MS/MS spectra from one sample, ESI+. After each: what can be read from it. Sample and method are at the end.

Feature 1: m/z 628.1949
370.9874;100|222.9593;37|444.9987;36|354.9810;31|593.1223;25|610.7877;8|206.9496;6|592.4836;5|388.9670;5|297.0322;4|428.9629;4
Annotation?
Likely siloxane background ion. A better scan would help confirm this. Confidence 0.93. Elutes at 10.1 min.

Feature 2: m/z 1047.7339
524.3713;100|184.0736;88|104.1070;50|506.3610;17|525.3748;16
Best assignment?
Ion formula C52H109N2O14P2+; adduct and structure open. Likely class: Glycerophospholipids. Confidence 0.99. Elutes at 9.2 min.
Fragment ions: m/z 184.0736 C5H15NO4P+; m/z 104.1070 C5H14NO+

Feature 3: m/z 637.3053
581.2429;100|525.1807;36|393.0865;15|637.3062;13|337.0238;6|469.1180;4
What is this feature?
Ion formula probably C33H51O8P2+. Another ion of the same compound would help confirm this. Confidence 0.69. Elutes at 7.9 min.
Fragment ions: m/z 637.3062 C33H51O8P2+ precursor; m/z 581.2429 C29H43O8P2+; m/z 525.1807 C25H35O8P2+; m/z 469.1180 C21H27O8P2+; m/z 393.0865 C15H23O8P2+; m/z 337.0238 C11H15O8P2+

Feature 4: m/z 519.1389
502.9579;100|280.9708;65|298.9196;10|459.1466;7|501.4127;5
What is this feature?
Likely siloxane background ion. A better scan would help confirm this. Confidence 0.93. Elutes at 8.7 min.

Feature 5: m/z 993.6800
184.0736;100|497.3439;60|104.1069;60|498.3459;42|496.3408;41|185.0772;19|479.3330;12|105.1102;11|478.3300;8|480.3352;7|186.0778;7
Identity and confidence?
Ion formula probably C48H101N2O14P2+. What was isolated is the M+2 isotope of that ion. Confidence 0.84. Elutes at 7.5 min.

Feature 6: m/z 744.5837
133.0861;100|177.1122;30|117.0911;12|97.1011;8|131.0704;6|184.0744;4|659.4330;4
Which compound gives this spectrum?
Tentatively CCCCCCCCCCCCCCCCOCCOCCOCCOCCOCCOCCOCCOCCOCCOCCOCCO or a related isomer (C38H78O12, [M+NH4]+). Likely class: Organooxygen compounds. Confidence 0.61. Elutes at 9.9 min.
Fragment ions: m/z 177.1122 C8H17O4+; m/z 133.0861 C6H13O3+; m/z 131.0704 C6H11O3+; m/z 117.0911 C6H13O2+; m/z 97.1011 C7H13+
Structure candidates for C38H78O12 [M+NH4]+, most likely first: CCCCCCCCCCCCCCCCOCCOCCOCCOCCOCCOCCOCCOCCOCCOCCOCCO, p=61%; none of these, p=39%

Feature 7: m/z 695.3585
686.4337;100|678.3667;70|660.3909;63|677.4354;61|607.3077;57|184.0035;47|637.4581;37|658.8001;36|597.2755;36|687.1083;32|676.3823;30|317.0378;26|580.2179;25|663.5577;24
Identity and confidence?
Ion formula probably C35H57N2O8P2+. Another ion of the same compound would help confirm this. Elutes at 7.8 min.

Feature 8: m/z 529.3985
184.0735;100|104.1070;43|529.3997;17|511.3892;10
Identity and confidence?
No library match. Candidate ion formulas, none certain: C32H53N2O4+ 0.57; C25H58N2O7P+ 0.39. If right, neutral C32H52N2O4, [M+H]+. Under C32H53N2O4+: main product ions: 511.3892 C32H51N2O3+, 104.1070 C5H14NO+. Elutes at 7.7 min.

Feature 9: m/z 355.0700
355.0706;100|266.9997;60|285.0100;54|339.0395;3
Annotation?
Likely siloxane background ion. Confidence 0.95. Elutes at 10.0 min.

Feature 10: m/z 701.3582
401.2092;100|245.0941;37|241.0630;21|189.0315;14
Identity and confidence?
Ion formula probably C35H59O10P2+. Confidence 0.75. Elutes at 8.4 min.
Fragment ions: m/z 401.2092 C20H34O6P+; m/z 245.0941 C11H18O4P+; m/z 241.0630 C11H14O4P+; m/z 189.0315 C7H10O4P+

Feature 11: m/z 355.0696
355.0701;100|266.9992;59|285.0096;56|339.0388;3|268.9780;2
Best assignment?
Likely siloxane background ion. Confidence 0.95. Elutes at 7.3 min.

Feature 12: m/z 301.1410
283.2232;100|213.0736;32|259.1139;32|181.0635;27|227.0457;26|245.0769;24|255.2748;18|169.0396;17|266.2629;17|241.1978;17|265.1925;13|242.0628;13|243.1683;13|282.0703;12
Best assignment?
Ion formula probably C16H22NaO4+. A better scan would help confirm this. Some main peaks are unassigned, so the spectrum may be mixed. Elutes at 9.9 min.

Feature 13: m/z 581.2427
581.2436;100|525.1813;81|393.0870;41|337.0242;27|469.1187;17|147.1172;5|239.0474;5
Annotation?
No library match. Formula: undetermined. Mass differences fit C4H8 to 525.1813. Low-mass fragments fit 147.1172 C11H15+. Elutes at 8.0 min.

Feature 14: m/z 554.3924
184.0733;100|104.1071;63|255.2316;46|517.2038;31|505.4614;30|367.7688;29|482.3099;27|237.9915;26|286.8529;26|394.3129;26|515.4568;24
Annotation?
Ion formula probably C26H57N3O7P+. A better scan would help confirm this. Confidence 0.70. Elutes at 7.2 min.
Fragment ions: m/z 255.2316 C16H31O2+; m/z 184.0733 C5H15NO4P+; m/z 104.1071 C5H14NO+

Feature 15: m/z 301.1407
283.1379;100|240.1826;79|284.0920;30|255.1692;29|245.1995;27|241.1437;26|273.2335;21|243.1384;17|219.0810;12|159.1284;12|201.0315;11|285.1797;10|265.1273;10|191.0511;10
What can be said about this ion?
Ion formula probably C16H22NaO4+. Another ion of the same compound would help confirm this. Some main peaks are unassigned, so the spectrum may be mixed. Elutes at 7.1 min.

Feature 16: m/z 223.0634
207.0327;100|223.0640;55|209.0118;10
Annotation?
Likely siloxane background ion. Confidence 0.95. Elutes at 10.1 min.

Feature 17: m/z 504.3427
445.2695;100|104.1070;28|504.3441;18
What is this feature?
Tentatively the lipid LPC O-16:0 (C24H52NO6P, [M+Na]+). Confidence 0.63. Elutes at 8.2 min.
Fragment ions: m/z 504.3441 C24H52NNaO6P+ precursor; m/z 445.2695 C21H43NaO6P+; m/z 104.1070 C5H14NO+

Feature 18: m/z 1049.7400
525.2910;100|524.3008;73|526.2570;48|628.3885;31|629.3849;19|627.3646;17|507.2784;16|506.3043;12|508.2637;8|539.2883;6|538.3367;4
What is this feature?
Ion formula probably C52H109N2O14P2+. What was isolated is the M+2 isotope of that ion. Elutes at 9.2 min.

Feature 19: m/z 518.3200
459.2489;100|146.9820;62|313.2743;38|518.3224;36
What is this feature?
Tentatively the lipid LPC 16:0 (C24H50NO7P, [M+Na]+). Confidence 0.64. Elutes at 7.2 min.
Fragment ions: m/z 518.3224 C24H50NNaO7P+ precursor; m/z 459.2489 C21H41NaO7P+; m/z 313.2743 C19H37O3+; m/z 146.9820 C2H5NaO4P+

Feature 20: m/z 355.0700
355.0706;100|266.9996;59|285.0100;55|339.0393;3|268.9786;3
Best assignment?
Likely siloxane background ion. Confidence 0.95. Elutes at 8.5 min.

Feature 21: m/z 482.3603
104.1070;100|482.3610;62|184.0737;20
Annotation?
Probably LPC O-16:0, C24H52NO6P, as [M+H]+. Confidence 0.84. Elutes at 8.4 min.
Fragment ions: m/z 482.3610 C24H53NO6P+ precursor; m/z 184.0737 C5H15NO4P+; m/z 104.1070 C5H14NO+

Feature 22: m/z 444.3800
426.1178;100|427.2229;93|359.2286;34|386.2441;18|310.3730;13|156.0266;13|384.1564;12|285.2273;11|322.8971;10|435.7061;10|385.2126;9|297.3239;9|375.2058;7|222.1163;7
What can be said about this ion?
Ion formula probably C24H50N3O4+. A better scan would help confirm this. Some main peaks are unassigned, so the spectrum may be mixed. Elutes at 9.7 min.

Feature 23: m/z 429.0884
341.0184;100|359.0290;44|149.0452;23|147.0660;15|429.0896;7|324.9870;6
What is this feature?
Likely siloxane background ion. Confidence 0.95. Elutes at 10.1 min.

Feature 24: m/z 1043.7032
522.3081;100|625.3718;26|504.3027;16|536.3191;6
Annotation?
Ion formula C52H105N2O14P2+; adduct and structure open. A better scan would help confirm this. Some main peaks are unassigned, so the spectrum may be mixed. Elutes at 7.7 min.

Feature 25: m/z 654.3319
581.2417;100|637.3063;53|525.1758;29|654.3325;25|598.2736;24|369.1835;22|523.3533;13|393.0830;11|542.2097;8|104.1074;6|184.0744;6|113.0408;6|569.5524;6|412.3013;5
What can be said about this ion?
Ion formula probably C33H54NO8P2+. Confidence 0.58. Elutes at 7.8 min.
Fragment ions: m/z 654.3325 C33H54NO8P2+ precursor; m/z 637.3063 C33H51O8P2+; m/z 581.2417 C29H43O8P2+; m/z 542.2097 C25H38NO8P2+; m/z 523.3533 C30H52O5P+; m/z 412.3013 C30H38N+; m/z 369.1835 C19H30O5P+; m/z 184.0744 C5H15NO4P+
Structure candidates for C33H50O8P2 [M+NH4]+, most likely first: CC(C)(C)c1ccc(OP2(=O)OCC3(CO2)COP(=O)(Oc2ccc(C(C)(C)C)cc2C(C)(C)C)OC3)c(C(C)(C)C)c1, p=33%; none of these, p=67%

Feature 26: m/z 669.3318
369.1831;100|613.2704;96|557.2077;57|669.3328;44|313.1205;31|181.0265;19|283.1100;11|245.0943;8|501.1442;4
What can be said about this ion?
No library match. Candidate ion formulas, none certain: C41H46N2NaO5+ 0.11. Mass differences fit C4H8 to 613.2704. Elutes at 8.9 min.

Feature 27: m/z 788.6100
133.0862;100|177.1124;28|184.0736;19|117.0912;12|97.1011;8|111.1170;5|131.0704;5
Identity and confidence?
Tentatively CCCCCCCCCCCCCCCCOCCOCCOCCOCCOCCOCCOCCOCCOCCOCCOCCOCCO or a related isomer (C40H82O13, [M+NH4]+). Likely class: Organooxygen compounds. Confidence 0.56. Elutes at 9.7 min.
Fragment ions: m/z 184.0736 C9H12O4+•; m/z 177.1124 C8H17O4+; m/z 133.0862 C6H13O3+; m/z 131.0704 C6H11O3+; m/z 117.0912 C6H13O2+; m/z 111.1170 C8H15+; m/z 97.1011 C7H13+
Structure candidates for C40H82O13 [M+NH4]+, most likely first: CCCCCCCCCCCCCCCCOCCOCCOCCOCCOCCOCCOCCOCCOCCOCCOCCOCCO, p=56%; CCCCCCCCC(CCCCCC)COCCOCCOCCOCCOCCOCCOCCOCCOCCOCCOCCOCCO, p=4%; none of these, p=40%

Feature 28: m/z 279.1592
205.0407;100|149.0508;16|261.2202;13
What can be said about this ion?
Ion formula C16H23O4+; adduct and structure open. A better scan would help confirm this. Some main peaks are unassigned, so the spectrum may be mixed. Elutes at 9.0 min.

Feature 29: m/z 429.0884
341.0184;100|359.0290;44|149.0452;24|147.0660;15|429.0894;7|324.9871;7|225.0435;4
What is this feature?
Likely siloxane background ion. Confidence 0.95. Elutes at 9.3 min.

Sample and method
Organism or sample type: Homo sapiens
Instrument: LTQ Velos ETD
This injection: material: blood plasma; clinical group: undiagnosed disease network participant (proband or relative); method: LC-MS/MS lipidomics, positive mode
Data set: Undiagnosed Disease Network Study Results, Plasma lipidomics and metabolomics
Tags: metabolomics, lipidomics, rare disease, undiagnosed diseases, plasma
